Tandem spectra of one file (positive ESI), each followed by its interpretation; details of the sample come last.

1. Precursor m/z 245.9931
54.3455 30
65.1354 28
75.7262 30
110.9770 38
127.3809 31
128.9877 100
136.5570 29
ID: Reads as inorganic or metal-containing ion. This scan alone may not settle the call. Confidence 0.78. Eluted at 10.1 min. CE 50.

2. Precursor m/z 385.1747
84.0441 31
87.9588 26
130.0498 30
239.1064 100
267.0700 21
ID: Small ions: 130.0498 C5H8NO3+, 84.0441 C4H6NO+. Ranked ion formulas (unconfirmed): C21H25N2O5+ (score 0.14, explains 68%). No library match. Eluted at 10.0 min. CE 50.

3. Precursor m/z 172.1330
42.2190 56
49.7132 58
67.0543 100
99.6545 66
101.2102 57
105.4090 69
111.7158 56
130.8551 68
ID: The ion is C9H18NO2+. This scan alone may not settle the call. Much of the strong signal is not assigned to this ion. Eluted at 10.0 min. CE 50.

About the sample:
Instrument: Thermo Orbitrap Exploris 240
Run type: pooled QC
Sample metadata: chromatography: HILIC; Atlantis Premier BEH Z-HILIC (100 x 2.1mm, 1.7um); material: Red blood cells
Data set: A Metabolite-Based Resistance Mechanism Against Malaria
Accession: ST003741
